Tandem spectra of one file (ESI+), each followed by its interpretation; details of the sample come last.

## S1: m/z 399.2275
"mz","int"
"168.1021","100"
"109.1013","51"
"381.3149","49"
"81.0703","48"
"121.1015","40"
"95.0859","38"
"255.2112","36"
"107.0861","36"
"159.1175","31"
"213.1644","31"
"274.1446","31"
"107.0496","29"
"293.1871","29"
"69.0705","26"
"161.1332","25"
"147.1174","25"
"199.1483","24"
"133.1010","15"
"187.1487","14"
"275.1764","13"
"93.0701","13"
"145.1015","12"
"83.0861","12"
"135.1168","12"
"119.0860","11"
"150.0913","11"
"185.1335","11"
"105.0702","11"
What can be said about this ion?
C23H31N2O4+; most likely C23H30N2O4 as [M+H]+. No structure assigned. tR 4.6 min.
Annotated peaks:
  293.1871: C16H25N2O3+
  275.1764: C16H23N2O2+
  274.1446: C16H20NO3+
  255.2112: C19H27+
  213.1644: C16H21+
  199.1483: C15H19+
  187.1487: C14H19+
  185.1335: C14H17+
  168.1021: C9H14NO2+
  161.1332: C12H17+
  159.1175: C12H15+
  150.0913: C9H12NO+
  147.1174: C11H15+
  145.1015: C11H13+
  135.1168: C10H15+
  133.1010: C10H13+
  121.1015: C9H13+
  119.0860: C9H11+
  109.1013: C8H13+
  107.0861: C8H11+
  107.0496: C7H7O+
  105.0702: C8H9+
  95.0859: C7H11+
  93.0701: C7H9+
  83.0861: C6H11+
  81.0703: C6H9+
  69.0705: C5H9+

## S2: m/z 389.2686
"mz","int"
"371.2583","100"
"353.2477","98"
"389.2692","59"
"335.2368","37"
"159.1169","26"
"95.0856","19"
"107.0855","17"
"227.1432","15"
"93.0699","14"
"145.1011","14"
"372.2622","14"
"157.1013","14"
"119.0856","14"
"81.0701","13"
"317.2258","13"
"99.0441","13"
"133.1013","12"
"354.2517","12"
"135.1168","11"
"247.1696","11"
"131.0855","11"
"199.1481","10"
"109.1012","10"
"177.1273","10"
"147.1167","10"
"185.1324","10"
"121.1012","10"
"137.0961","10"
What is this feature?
[M+H-2H2O]+ of C24H40O6; probably CC(CCC(=O)O)C1CCC2C3C(O)C(O)C4CC(O)CCC4(C)C3CC(O)C12C or a near isomer. tR 4.5 min.
Chance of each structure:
  3beta,7alpha,12alpha-Trihydroxychol-5-en-24-oic Acid, CC(CCC(=O)O)C1CCC2C3C(O)C=C4CC(O)CCC4(C)C3CC(O)C12C as [M+H-H2O]+ 11%
  CC(CCC(=O)O)C1CCC2C3C(O)C(O)C4CC(O)CCC4(C)C3CC(O)C12C as [M+H-2H2O]+ 5%
  CC(CCC(=O)O)C1CCC2C3C(=O)C(O)C4CC(O)CCC4(C)C3CCC12C as [M+H-H2O]+ 4%
  not listed 80%
Annotated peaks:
  389.2692: C24H37O4+ (precursor)
  371.2583: C24H35O3+
  353.2477: C24H33O2+
  335.2368: C24H31O+
  317.2258: C24H29+
  247.1696: C16H23O2+
  227.1432: C16H19O+
  199.1481: C15H19+
  185.1324: C14H17+
  177.1273: C12H17O+
  159.1169: C12H15+
  157.1013: C12H13+
  147.1167: C11H15+
  145.1011: C11H13+
  137.0961: C9H13O+
  135.1168: C10H15+
  133.1013: C10H13+
  131.0855: C10H11+
  121.1012: C9H13+
  119.0856: C9H11+
  109.1012: C8H13+
  107.0855: C8H11+
  99.0441: C5H7O2+
  95.0856: C7H11+
  93.0699: C7H9+
  81.0701: C6H9+

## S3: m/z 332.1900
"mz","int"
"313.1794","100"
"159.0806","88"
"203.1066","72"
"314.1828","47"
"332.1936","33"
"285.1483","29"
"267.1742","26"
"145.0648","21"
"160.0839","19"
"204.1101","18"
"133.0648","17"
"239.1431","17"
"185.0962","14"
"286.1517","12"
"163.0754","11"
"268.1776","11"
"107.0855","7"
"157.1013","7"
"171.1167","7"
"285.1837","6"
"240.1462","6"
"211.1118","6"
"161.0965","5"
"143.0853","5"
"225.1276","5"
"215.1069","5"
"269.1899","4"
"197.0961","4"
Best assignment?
Likely calcium adduct ion: CaC18H30NO2+. tR 4.6 min.

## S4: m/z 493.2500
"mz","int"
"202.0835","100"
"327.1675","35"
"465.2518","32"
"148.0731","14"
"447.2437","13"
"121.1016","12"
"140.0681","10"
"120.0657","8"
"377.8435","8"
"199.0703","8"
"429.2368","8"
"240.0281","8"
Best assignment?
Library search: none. Formula: undetermined. Mass differences fit CH2O2 to 447.2437. Small ions: 121.1016 C9H13+, 120.0657 C4H10NO3+. tR 4.5 min.

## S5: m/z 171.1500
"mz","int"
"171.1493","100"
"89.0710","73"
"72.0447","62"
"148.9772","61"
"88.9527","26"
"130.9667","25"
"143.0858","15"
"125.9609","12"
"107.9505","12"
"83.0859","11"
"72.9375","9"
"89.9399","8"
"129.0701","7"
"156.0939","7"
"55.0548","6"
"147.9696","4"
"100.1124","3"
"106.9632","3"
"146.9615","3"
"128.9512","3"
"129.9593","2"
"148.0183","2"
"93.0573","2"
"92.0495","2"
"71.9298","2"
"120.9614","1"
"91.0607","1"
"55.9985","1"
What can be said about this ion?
Ion formula C9H19N2O+; adduct and structure open. tR 4.6 min.

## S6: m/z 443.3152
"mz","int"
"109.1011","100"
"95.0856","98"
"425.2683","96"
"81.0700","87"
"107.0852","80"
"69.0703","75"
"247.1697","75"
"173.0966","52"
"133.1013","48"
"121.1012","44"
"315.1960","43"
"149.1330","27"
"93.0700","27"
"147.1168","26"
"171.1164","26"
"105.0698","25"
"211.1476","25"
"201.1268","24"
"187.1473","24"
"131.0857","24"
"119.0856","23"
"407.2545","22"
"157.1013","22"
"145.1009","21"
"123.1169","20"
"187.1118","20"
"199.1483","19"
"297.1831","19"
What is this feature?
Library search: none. Formula: undetermined. Small ions: 171.1164 C13H15+, 157.1013 C12H13+, 149.1330 C11H17+, 147.1168 C11H15+, 145.1009 C11H13+, 133.1013 C10H13+, 131.0857 C10H11+, 123.1169 C9H15+, 121.1012 C9H13+, 119.0856 C9H11+, 109.1011 C8H13+, 107.0852 C8H11+, 105.0698 C8H9+, 95.0856 C7H11+, 93.0700 C7H9+, 81.0700 C6H9+, 69.0703 C5H9+. tR 4.5 min.

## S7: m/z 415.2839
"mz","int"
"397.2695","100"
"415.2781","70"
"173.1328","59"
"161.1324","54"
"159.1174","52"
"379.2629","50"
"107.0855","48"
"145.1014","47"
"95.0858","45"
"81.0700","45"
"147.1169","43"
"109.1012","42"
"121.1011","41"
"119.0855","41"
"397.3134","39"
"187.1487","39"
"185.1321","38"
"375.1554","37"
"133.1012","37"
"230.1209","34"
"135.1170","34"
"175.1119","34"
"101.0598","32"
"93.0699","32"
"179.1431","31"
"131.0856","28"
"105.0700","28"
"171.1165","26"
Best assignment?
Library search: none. Formula: undetermined. Mass differences fit 2 H2O to 379.2629. Small ions: 173.1328 C13H17+, 171.1165 C13H15+, 161.1324 C12H17+, 159.1174 C12H15+, 147.1169 C11H15+, 145.1014 C11H13+, 135.1170 C10H15+, 133.1012 C10H13+, 131.0856 C10H11+, 121.1011 C9H13+, 119.0855 C9H11+, 109.1012 C8H13+, 107.0855 C8H11+, 105.0700 C8H9+, 101.0598 C5H9O2+, 95.0858 C7H11+, 93.0699 C7H9+, 81.0700 C6H9+. tR 4.6 min.

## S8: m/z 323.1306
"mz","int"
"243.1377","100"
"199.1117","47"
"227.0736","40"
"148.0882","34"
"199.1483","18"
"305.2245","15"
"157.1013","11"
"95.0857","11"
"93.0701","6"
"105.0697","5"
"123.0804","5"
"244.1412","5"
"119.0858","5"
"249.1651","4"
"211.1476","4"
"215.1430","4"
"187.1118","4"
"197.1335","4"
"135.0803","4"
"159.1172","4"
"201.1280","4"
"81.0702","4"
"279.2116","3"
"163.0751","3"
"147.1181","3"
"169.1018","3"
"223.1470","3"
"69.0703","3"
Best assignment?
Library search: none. Formula candidates: C17H23O4S+ (85% of fragment height). Assuming C17H23O4S+: fragments: 243.1377 C16H19O2+, 227.0736 C11H15O3S+, 215.1430 C15H19O+, 211.1476 C16H19+, 199.1483 C15H19+, 199.1117 C14H15O+, 157.1013 C12H13+, 123.0804 C8H11O+, 119.0858 C9H11+, 105.0697 C8H9+, 95.0857 C7H11+, 93.0701 C7H9+. tR 4.4 min.

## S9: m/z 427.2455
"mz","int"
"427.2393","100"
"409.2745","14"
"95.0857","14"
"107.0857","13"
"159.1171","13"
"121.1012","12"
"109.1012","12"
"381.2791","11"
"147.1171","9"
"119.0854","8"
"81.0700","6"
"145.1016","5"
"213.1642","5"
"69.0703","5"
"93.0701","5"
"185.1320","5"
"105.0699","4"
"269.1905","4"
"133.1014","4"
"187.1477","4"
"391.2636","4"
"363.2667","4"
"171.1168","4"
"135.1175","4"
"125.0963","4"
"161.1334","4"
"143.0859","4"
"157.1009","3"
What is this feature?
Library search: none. Formula: undetermined. Small ions: 171.1168 C13H15+, 159.1171 C12H15+, 157.1009 C12H13+, 147.1171 C11H15+, 145.1016 C11H13+, 143.0859 C11H11+, 135.1175 C10H15+, 133.1014 C10H13+, 125.0963 C8H13O+, 121.1012 C9H13+, 119.0854 C9H11+, 109.1012 C8H13+, 107.0857 C8H11+, 105.0699 C8H9+, 95.0857 C7H11+, 93.0701 C7H9+, 81.0700 C6H9+, 69.0703 C5H9+. tR 4.5 min.

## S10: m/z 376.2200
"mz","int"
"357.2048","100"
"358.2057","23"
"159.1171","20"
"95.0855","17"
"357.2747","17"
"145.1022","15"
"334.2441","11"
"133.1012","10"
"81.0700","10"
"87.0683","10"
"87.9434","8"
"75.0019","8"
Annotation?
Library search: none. Formula: undetermined. Small ions: 159.1171 C12H15+, 133.1012 C10H13+, 95.0855 C7H11+, 81.0700 C6H9+. tR 4.5 min.

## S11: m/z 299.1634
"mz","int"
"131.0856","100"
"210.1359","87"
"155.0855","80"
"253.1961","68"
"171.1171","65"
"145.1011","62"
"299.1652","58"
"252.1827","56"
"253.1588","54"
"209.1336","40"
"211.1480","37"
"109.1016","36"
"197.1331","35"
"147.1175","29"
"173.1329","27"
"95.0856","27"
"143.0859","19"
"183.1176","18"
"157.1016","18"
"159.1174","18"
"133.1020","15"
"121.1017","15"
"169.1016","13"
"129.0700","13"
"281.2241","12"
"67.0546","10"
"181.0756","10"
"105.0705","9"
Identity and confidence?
Best ion formula, uncertain: C19H23O3+. This scan alone may not settle the call. tR 4.5 min.
Annotated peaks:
  299.1652: C19H23O3+ (precursor)
  253.1588: C18H21O+
  211.1480: C16H19+
  197.1331: C15H17+
  183.1176: C14H15+
  173.1329: C13H17+
  171.1171: C13H15+
  169.1016: C13H13+
  159.1174: C12H15+
  157.1016: C12H13+
  155.0855: C12H11+
  147.1175: C11H15+
  145.1011: C11H13+
  143.0859: C11H11+
  133.1020: C10H13+
  131.0856: C10H11+
  129.0700: C10H9+
  121.1017: C9H13+
  109.1016: C8H13+
  105.0705: C8H9+
  95.0856: C7H11+
  67.0546: C5H7+

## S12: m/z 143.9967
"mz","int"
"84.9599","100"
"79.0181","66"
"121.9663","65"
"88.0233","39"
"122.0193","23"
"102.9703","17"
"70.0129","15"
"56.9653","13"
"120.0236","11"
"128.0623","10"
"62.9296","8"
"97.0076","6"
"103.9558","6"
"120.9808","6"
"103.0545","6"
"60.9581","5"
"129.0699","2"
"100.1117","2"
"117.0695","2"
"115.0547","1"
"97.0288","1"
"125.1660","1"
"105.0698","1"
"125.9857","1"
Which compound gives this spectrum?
Likely inorganic or metal-containing ion. This scan alone may not settle the call. tR 4.6 min.

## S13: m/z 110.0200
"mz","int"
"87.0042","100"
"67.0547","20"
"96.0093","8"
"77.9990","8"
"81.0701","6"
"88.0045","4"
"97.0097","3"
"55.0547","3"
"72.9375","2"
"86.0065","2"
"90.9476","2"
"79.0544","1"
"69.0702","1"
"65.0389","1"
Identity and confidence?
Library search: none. Formula: undetermined. tR 4.6 min.

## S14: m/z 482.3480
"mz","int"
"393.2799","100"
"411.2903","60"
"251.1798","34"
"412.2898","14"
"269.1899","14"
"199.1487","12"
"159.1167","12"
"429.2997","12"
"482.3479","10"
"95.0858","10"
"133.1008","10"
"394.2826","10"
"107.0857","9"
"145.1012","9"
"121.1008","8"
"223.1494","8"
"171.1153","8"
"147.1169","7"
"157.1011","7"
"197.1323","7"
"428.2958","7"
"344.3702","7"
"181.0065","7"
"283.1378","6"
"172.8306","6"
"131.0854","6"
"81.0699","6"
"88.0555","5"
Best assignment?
C27H48NO6+; most likely C27H44O6 as [M+NH4]+. No structure assigned. tR 4.6 min.
Annotated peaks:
  482.3479: C27H48NO6+ (precursor)
  429.2997: C27H41O4+
  411.2903: C27H39O3+
  393.2799: C27H37O2+
  251.1798: C19H23+
  199.1487: C15H19+
  197.1323: C15H17+
  159.1167: C12H15+
  157.1011: C12H13+
  147.1169: C11H15+
  145.1012: C11H13+
  133.1008: C10H13+
  131.0854: C10H11+
  121.1008: C9H13+
  107.0857: C8H11+
  95.0858: C7H11+
  81.0699: C6H9+

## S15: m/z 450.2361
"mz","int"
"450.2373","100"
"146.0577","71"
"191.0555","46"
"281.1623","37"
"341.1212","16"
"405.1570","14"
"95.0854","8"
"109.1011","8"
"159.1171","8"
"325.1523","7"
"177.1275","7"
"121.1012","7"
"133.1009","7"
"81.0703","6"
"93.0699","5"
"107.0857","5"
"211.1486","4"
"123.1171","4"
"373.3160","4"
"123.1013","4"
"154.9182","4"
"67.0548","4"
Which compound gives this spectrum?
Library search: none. Formula: undetermined. Small ions: 159.1171 C12H15+, 133.1009 C10H13+, 123.1171 C9H15+, 121.1012 C9H13+, 109.1011 C8H13+, 107.0857 C8H11+, 95.0854 C7H11+, 93.0699 C7H9+, 81.0703 C6H9+, 67.0548 C5H7+. tR 4.6 min.

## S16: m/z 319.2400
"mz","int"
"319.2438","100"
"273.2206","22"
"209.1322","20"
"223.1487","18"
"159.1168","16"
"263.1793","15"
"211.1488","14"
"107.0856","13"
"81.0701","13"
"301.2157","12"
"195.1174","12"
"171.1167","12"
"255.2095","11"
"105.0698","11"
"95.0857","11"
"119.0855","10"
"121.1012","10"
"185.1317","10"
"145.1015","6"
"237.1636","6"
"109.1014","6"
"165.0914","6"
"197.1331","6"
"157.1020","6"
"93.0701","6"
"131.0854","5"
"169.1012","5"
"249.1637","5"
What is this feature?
Best ion formula, uncertain: C24H31+. This scan alone may not settle the call. tR 4.5 min.
Annotated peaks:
  319.2438: C24H31+ (precursor)
  263.1793: C20H23+
  249.1637: C19H21+
  237.1636: C18H21+
  223.1487: C17H19+
  211.1488: C16H19+
  209.1322: C16H17+
  197.1331: C15H17+
  195.1174: C15H15+
  185.1317: C14H17+
  171.1167: C13H15+
  169.1012: C13H13+
  159.1168: C12H15+
  157.1020: C12H13+
  145.1015: C11H13+
  131.0854: C10H11+
  121.1012: C9H13+
  119.0855: C9H11+
  109.1014: C8H13+
  107.0856: C8H11+
  105.0698: C8H9+
  95.0857: C7H11+
  93.0701: C7H9+
  81.0701: C6H9+

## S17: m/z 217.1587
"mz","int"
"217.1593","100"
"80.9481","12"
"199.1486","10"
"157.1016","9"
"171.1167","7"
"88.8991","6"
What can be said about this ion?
Ion formula C15H21O+; adduct and structure open. tR 4.7 min.
Chance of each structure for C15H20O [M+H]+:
  10,11-epoxycalamenene, Cc1ccc2c(c1)C1CCC2(C)OC1(C)C 8%
  Cc1ccc2c(c1)C(C(C)C)CC=C2CO 4%
  not listed 88%
Annotated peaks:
  217.1593: C15H21O+ (precursor)
  199.1486: C15H19+
  171.1167: C13H15+
  157.1016: C12H13+

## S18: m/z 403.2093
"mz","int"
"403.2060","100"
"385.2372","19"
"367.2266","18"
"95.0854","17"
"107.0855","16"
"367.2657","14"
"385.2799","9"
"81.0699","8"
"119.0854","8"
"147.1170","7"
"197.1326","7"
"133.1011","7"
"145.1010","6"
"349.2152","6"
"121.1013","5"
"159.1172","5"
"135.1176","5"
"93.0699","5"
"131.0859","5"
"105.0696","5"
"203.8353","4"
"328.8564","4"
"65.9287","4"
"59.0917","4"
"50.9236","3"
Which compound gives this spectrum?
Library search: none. Formula: undetermined. Small ions: 159.1172 C12H15+, 147.1170 C11H15+, 145.1010 C11H13+, 135.1176 C10H15+, 133.1011 C10H13+, 131.0859 C10H11+, 121.1013 C9H13+, 119.0854 C9H11+, 107.0855 C8H11+, 105.0696 C8H9+, 95.0854 C7H11+, 93.0699 C7H9+, 81.0699 C6H9+. tR 4.5 min.

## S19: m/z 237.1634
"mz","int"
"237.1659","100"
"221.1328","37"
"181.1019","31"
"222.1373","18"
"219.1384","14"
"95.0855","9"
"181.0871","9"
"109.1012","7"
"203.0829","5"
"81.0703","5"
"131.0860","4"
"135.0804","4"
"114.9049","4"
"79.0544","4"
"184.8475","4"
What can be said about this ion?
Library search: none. Formula: undetermined. Mass differences fit C4H8 to 181.1019. Small ions: 131.0860 C10H11+, 109.1012 C8H13+, 95.0855 C7H11+, 81.0703 C6H9+, 79.0544 C6H7+. tR 4.6 min.

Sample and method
Sample origin: Rattus norvegicus
Instrument: Q Exactive
Preparation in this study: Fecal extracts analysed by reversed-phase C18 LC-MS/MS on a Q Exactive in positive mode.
Treatment: control diet
Setting: chronic disruption of rhythms
Material: feces
Dataset: ONR Primary - Rat - fecal
Accession: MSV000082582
